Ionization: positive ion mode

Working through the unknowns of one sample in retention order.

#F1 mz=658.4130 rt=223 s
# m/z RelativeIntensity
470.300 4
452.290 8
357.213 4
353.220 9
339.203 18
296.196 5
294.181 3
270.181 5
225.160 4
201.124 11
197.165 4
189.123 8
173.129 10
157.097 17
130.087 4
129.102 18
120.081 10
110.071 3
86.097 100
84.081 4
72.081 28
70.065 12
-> [M+H]+ of C30H55N7O9; a weak lead is CC(C)CC(N)C(=O)NC(CC(C)C)C(=O)NC(CO)C(=O)NCC(=O)NC(C(=O)NC(CC(C)C)C(=O)NCC(=O)O)C(C)C or something close to it.
Peaks:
- 70.065: C4H8N+
- 72.081: C4H10N+
- 84.081: C5H10N+
- 86.097: C5H12N+
- 120.081: C8H10N+
- 129.102: C6H13N2O+
- 157.097: C7H13N2O2+
- 173.129: C8H17N2O2+
- 201.124: C9H17N2O3+
- 225.160: C12H21N2O2+
- 270.181: C13H24N3O3+
- 296.196: C15H26N3O3+
- 353.220: C17H29N4O4+

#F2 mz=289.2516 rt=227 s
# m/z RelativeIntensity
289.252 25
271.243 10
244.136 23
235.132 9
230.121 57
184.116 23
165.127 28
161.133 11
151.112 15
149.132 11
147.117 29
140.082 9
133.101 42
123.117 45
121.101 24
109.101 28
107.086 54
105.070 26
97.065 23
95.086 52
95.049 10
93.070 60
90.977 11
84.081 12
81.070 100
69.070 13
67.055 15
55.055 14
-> Low-mass fragments fit 161.133 C12H17+, 151.112 C10H15O+, 149.132 C11H17+, 147.117 C11H15+, 133.101 C10H13+, 123.117 C9H15+, 121.101 C9H13+, 109.101 C8H13+, 107.086 C8H11+, 105.070 C8H9+, 97.065 C6H9O+, 95.086 C7H11+, 95.049 C6H7O+, 93.070 C7H9+, 84.081 C5H10N+, 81.070 C6H9+, 69.070 C5H9+, 67.055 C5H7+, 55.055 C4H7+. Formula: undetermined. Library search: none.

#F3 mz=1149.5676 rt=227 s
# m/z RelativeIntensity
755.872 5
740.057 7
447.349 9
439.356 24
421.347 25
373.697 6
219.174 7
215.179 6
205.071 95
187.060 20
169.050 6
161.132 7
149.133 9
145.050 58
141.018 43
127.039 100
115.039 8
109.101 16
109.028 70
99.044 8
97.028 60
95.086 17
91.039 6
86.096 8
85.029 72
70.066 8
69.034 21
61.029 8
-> [M+H]+ of C55H88O25; a weak lead is CC(=O)OC1CC(C)(C)CC2C3=CCC4C5(C)CCC(OC6OC(C(=O)O)C(O)C(OC7OCC(O)C(O)C7OC7OC(CO)C(O)C(O)C7O)C6OC6OC(CO)C(O)C(O)C6O)C(C)(C)C5CCC4(C)C3(C)CC(O)C12CO or something close to it.
Peaks:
- 61.029: C2H5O2+
- 69.034: C4H5O+
- 85.029: C4H5O2+
- 91.039: C3H7O3+
- 95.086: C7H11+
- 97.028: C5H5O2+
- 99.044: C5H7O2+
- 109.028: C6H5O2+
- 109.101: C8H13+
- 115.039: C5H7O3+
- 127.039: C6H7O3+
- 141.018: C6H5O4+
- 145.050: C6H9O4+
- 149.133: C11H17+
- 161.132: C12H17+
- 169.050: C8H9O4+
- 187.060: C8H11O5+
- 205.071: C8H13O6+
- 215.179: C16H23+
- 219.174: C15H23O+
- 421.347: C30H45O+
- 439.356: C30H47O2+
- 447.349: C28H47O4+
